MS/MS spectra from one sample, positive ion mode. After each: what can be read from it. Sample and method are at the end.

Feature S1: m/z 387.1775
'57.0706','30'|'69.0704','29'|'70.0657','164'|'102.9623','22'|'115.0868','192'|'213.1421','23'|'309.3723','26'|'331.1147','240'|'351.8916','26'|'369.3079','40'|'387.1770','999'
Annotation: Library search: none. Candidate ion formulas, none certain: C18H23N6O4+, score 0.28. Neutral losses: C4H8 to 331.1147. By mass alone: 115.0868 C5H11N2O+, 70.0657 C4H8N+, 69.0704 C5H9+, 57.0706 C4H9+. Elutes at 336 s.

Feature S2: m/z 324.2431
'121.0887','9'|'131.0603','7'|'148.1115','7'|'150.1280','41' [C10H16N+]|'175.1229','159' [C11H15N2+]|'266.1786','5'|'280.1803','178'|'294.1967','23' [C19H24N3+ (loss of C2H6)]|'324.2430','999' [precursor]
Annotation: Ion formula C21H30N3+; adduct and structure open. Class: Benzene and substituted derivatives. (p = 0.91). Elutes at 336 s.

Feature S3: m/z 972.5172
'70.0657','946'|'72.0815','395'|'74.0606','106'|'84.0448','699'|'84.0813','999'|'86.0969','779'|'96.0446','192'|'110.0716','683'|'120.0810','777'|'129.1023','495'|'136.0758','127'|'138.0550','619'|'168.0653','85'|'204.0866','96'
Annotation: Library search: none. No confident formula. By mass alone: 120.0810 C8H10N+, 110.0716 C5H8N3+, 96.0446 C5H6NO+, 86.0969 C5H12N+, 84.0813 C5H10N+, 84.0448 C4H6NO+, 74.0606 C3H8NO+, 72.0815 C4H10N+, 70.0657 C4H8N+. Elutes at 335 s.

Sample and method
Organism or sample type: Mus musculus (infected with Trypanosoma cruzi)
Mass spectrometer: Q Exactive
Method: polar C18, positive mode, Q Exactive
Extract: methanol (100%)
Latitude and longitude as deposited: 35.19 N, 97.44 W
Treatment: carnitine
Material: blood plasma
Health: acute Chagas disease
Dataset: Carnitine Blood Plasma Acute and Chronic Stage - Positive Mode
